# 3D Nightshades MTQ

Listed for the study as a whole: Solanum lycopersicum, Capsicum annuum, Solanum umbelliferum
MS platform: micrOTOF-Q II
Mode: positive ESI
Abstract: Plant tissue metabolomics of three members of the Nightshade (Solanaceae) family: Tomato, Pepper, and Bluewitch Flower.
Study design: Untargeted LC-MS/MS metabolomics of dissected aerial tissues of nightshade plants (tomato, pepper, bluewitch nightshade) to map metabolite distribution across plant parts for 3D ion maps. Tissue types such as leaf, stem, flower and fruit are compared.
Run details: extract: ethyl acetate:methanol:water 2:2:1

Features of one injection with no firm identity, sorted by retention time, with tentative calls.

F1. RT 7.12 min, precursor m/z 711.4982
93.0698 6 C7H9+
95.0829 10
107.0824 4
109.1004 5 C8H13+
113.0001 7 CH6O4P+
123.1143 5
134.9805 5
169.0221 5
245.2264 5 C18H29+
263.2401 13 C18H31O+
264.2411 5
337.2735 19 C21H37O3+
338.2799 4
575.5010 9
597.4844 10
599.5017 100
600.5052 45
601.5112 12
What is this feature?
[M+H]+ of C40H71O8P; a weak lead is CCCCCC=CCC=CCCCCCCCC(=O)OCC(COP(=O)(O)OC)OC(=O)CCCCCCCC=CCC=CCCCCC or something close to it. Class: Glycerophospholipids.
Possible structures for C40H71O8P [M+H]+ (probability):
- CCCCCC=CCC=CCCCCCCCC(=O)OCC(COP(=O)(O)OC)OC(=O)CCCCCCCC=CCC=CCCCCC, p=0.54
- CCC=CCC=CCC=CCCCCCCCCCC(=O)OC(COC(=O)CCCCCCCC=CCCCCCC)COP(=O)(O)OC, p=0.08
- something else, p=0.38

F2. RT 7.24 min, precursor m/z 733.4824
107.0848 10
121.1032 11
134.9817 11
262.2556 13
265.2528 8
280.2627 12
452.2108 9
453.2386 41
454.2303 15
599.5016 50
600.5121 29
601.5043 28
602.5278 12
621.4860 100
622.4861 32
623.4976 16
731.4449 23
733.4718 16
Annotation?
Ion formula C40H71NaO8P+; adduct and structure open. Another ion of the same compound would help confirm this.

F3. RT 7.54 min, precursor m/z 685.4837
93.0682 7 C7H9+
95.0811 13
113.0002 16 CH6O4P+
135.1233 9
169.0257 11 C4H10O5P+
239.2429 9
261.2230 9 C18H29O+
262.2667 8
263.2434 23
280.2648 8
298.2808 12
313.2758 32 C19H37O3+
337.2756 13 C21H37O3+
573.4854 71
574.4897 33
575.5025 100 C37H67O4+
576.5043 37
664.6201 8
Which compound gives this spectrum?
[M+H]+ of C38H69O8P; a weak lead is CCC=CCC=CCC=CCCCCCCCC(=O)OC(COC(=O)CCCCCCCCCCCCCCC)COP(=O)(O)OC or something close to it. Class: Glycerophospholipids.
Possible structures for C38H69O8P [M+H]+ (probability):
- CCC=CCC=CCC=CCCCCCCCC(=O)OC(COC(=O)CCCCCCCCCCCCCCC)COP(=O)(O)OC, p=0.57
- CCC=CCC=CCC=CCCCCCCCCCC(=O)OC(COC(=O)CCCCCCCCCCCCC)COP(=O)(O)OC, p=0.04
- something else, p=0.39

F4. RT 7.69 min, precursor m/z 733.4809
93.0694 17
95.0823 12
134.9794 45
135.1190 15
263.2397 27 C18H31O+
303.2324 11
313.2790 11
337.2781 11
453.2372 26
475.2250 14
599.5002 74
600.5056 43
601.5112 38
621.4849 100
622.4847 52
623.4915 11
731.4565 13
733.4814 15 C40H71NaO8P+ (precursor)
What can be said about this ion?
C40H71NaO8P+; most likely C40H71O8P as [M+Na]+. No structure assigned. Class: Glycerophospholipids.
Possible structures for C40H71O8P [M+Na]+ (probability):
- CCCCCC=CCC=CCCCCCCCC(=O)OCC(COP(=O)(O)OC)OC(=O)CCCCCCCC=CCC=CCCCCC, p=0.30
- CCC=CCC=CCC=CCCCCCCCCCC(=O)OC(COC(=O)CCCCCCCC=CCCCCCC)COP(=O)(O)OC, p=0.20
- CCC=CCC=CCC=CCC=CCCCCCCCCC(=O)OC(COC(=O)CCCCCCCCCCCCC)COP(=O)(O)OC, p=0.07
- CCCCC=CCC=CCCCCCCCC(=O)OCC(COP(=O)(O)OC)OC(=O)CCCCCCCC=CCC=CCCCCCC, p=0.05
- something else, p=0.38

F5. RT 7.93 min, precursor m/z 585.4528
105.0684 12 C8H9+
119.0862 15 C9H11+
131.0827 14
133.1016 11 C10H13+
135.1178 17 C10H15+
145.1020 15 C11H13+
147.1182 13 C11H15+
159.1161 17 C12H15+
259.2070 11 C18H27O+
261.2236 13 C18H29O+
307.2319 15
309.2460 10 C19H33O3+
335.2598 18 C21H35O3+
493.4071 12 C34H53O2+
511.4168 13 C34H55O3+
567.4437 16 C37H59O4+
568.4486 10
585.4523 100 C37H61O5+ (precursor)
What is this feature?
Ion formula probably C37H61O5+.

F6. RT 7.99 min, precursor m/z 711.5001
95.0841 18 C7H11+
105.0703 8 C8H9+
107.0847 9 C8H11+
119.0847 8 C9H11+
134.9827 9 C3H4O4P+
169.0280 8
263.2355 17 C18H31O+
337.2767 20 C21H37O3+
447.2488 8 C22H40O7P+
575.5011 29
576.5074 18
577.5159 9
596.4704 10
597.4903 23
598.4926 13
599.5028 100 C39H67O4+
600.5016 29
601.5139 14
Which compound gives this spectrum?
[M+H]+ of C40H71O8P; a weak lead is CCCCCC=CCC=CCCCCCCCC(=O)OCC(COP(=O)(O)OC)OC(=O)CCCCCCCC=CCC=CCCCCC or something close to it. This scan alone may not settle the call.
Possible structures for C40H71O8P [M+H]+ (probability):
- CCCCCC=CCC=CCCCCCCCC(=O)OCC(COP(=O)(O)OC)OC(=O)CCCCCCCC=CCC=CCCCCC, p=0.34
- CCC=CCC=CCC=CCCCCCCCCCC(=O)OC(COC(=O)CCCCCCCC=CCCCCCC)COP(=O)(O)OC, p=0.04
- something else, p=0.62

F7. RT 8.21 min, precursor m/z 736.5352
95.0852 4 C7H11+
134.9805 9
263.2356 7
264.2416 3
453.2365 11
574.4691 4 C32H64NO7+
575.5117 5
576.4974 3
599.5023 14
600.5065 9
601.5126 4
621.4827 25
622.4802 12
623.4966 5
625.4911 3
640.5061 4
733.4685 4
736.5335 100 C40H75NNaO9+ (precursor)
Identity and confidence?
Tentatively the lipid HexCer 34:2;O3 (C40H75NO9, [M+Na]+). Another ion of the same compound would help confirm this.

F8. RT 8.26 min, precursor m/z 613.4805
107.0828 9
123.1183 9 C9H15+
133.0977 11
135.1153 11 C10H15+
159.1172 15 C12H15+
161.1305 16
201.1718 9
259.2074 16 C18H27O+
261.2267 13
301.2520 12 C21H33O+
313.2488 9
335.2623 36
336.2647 12
337.2756 15 C21H37O3+
521.4333 13 C36H57O2+
595.4743 20 C39H63O4+
596.4734 12
613.4807 100 C39H65O5+ (precursor)
Annotation?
Ion formula probably C39H65O5+.

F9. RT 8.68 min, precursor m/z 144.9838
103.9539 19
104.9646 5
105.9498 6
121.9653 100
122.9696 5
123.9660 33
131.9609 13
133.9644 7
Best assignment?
Ion formula probably C5H2N2NaS+. This spectrum alone may not be enough to confirm it. Much of the strong signal is not assigned to this ion.

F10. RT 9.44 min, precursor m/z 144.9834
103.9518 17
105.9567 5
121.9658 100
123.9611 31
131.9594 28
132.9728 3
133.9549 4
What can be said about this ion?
Reads as inorganic or metal-containing ion. This scan alone may not settle the call.

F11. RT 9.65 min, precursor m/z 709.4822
123.1192 14
134.9830 35
447.2526 21
453.2330 23 C22H39NaO6P+
454.2303 15
495.2672 14
573.4859 87
574.4874 27
575.4997 51
576.5134 29
577.5108 34
595.4619 100
596.4748 43
597.4828 63
598.4868 47
599.4944 18
707.4602 15
709.4864 17 C38H71NaO8P+ (precursor)
Annotation?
Ion formula probably C38H71NaO8P+.
Possible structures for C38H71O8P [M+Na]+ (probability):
- CCCCCC=CCC=CCCCCCCCC(=O)OC(COC(=O)CCCCCCCCCCCCCCC)COP(=O)(O)OC, p=0.29
- CCCCCCC=CCC=CCCCCCCCC(=O)OC(COC(=O)CCCCCCCCCCCCCC)COP(=O)(O)OC, p=0.04
- CCCCCC=CCC=CCCCCCCCC(=O)OCC(COP(=O)(O)OC)OC(=O)CCCCCCCCCCCCCCC (in silico), p=0.03
- CCCCC=CCC=CCCCCCCCC(=O)OC(COC(=O)CCCCCCCCCCCCCCCC)COP(=O)(O)OC, p=0.03
- something else, p=0.61

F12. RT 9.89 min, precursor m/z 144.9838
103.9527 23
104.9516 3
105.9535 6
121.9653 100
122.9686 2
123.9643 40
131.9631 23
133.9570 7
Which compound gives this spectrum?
Ion formula probably C5H2N2NaS+. This spectrum alone may not be enough to confirm it. Much of the strong signal is not assigned to this ion.

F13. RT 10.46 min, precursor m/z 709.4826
95.0852 11 C7H11+
133.1024 6 C10H13+
134.9797 34
147.1099 6
239.2308 6
429.2278 10
447.2417 6
453.2365 33 C22H39NaO6P+
454.2324 6
573.4767 7
575.4934 92
576.4952 46
577.5069 12
597.4777 100
598.4808 56
599.4888 18
615.4827 17
709.4744 13 C38H71NaO8P+ (precursor)
Annotation?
[M+Na]+ of C38H71O8P; a weak lead is CCCCCC=CCC=CCCCCCCCC(=O)OC(COC(=O)CCCCCCCCCCCCCCC)COP(=O)(O)OC or something close to it. Class: Glycerophospholipids.
Possible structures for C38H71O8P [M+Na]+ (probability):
- CCCCCC=CCC=CCCCCCCCC(=O)OC(COC(=O)CCCCCCCCCCCCCCC)COP(=O)(O)OC, p=0.64
- CCCCCC=CCC=CCCCCCCCC(=O)OCC(COP(=O)(O)OC)OC(=O)CCCCCCCCCCCCCCC (in silico), p=0.04
- CCCCC=CCCCCCCCC(=O)OCC(COP(=O)(O)OC)OC(=O)CCCCCCCCCC=CCCCCCCCC, p=0.03
- something else, p=0.29

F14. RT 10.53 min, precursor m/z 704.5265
109.0984 20
134.9771 11
169.0210 11
245.2237 9 C18H29+
263.2330 7
313.2651 8
337.2695 10
427.2147 8
453.2426 5
573.4829 12
575.4984 100
576.5048 17
577.5037 12
597.4861 28 C32H70O7P+
Identity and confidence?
[M+NH4]+ of C38H71O8P; probably CCCCCC=CCC=CCCCCCCCC(=O)OC(COC(=O)CCCCCCCCCCCCCCC)COP(=O)(O)OC or a near isomer.
Possible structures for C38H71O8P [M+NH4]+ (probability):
- CCCCCC=CCC=CCCCCCCCC(=O)OC(COC(=O)CCCCCCCCCCCCCCC)COP(=O)(O)OC, p=0.44
- something else, p=0.56

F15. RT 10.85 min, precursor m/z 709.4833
95.0849 7
109.0998 4
134.9805 45 CH5NaO4P+
239.2392 4 C16H31O+
263.2359 7
264.2387 5
429.2375 12
447.2440 7 C20H41NaO7P+
453.2383 24 C22H39NaO6P+
454.2417 4
575.4992 100
576.5001 38
577.5052 10
597.4832 93
598.4905 39
599.4944 11
615.4910 6
709.4733 15 C38H71NaO8P+ (precursor)
Which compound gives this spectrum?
[M+Na]+ of C38H71O8P; a weak lead is CCCCCC=CCC=CCCCCCCCC(=O)OC(COC(=O)CCCCCCCCCCCCCCC)COP(=O)(O)OC or something close to it. Class: Glycerophospholipids.
Possible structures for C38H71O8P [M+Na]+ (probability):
- CCCCCC=CCC=CCCCCCCCC(=O)OC(COC(=O)CCCCCCCCCCCCCCC)COP(=O)(O)OC, p=0.67
- CCCCCC=CCC=CCCCCCCCC(=O)OCC(COP(=O)(O)OC)OC(=O)CCCCCCCCCCCCCCC (in silico), p=0.04
- CCCCC=CCCCCCCCC(=O)OCC(COP(=O)(O)OC)OC(=O)CCCCCCCCCC=CCCCCCCCC, p=0.03
- something else, p=0.26
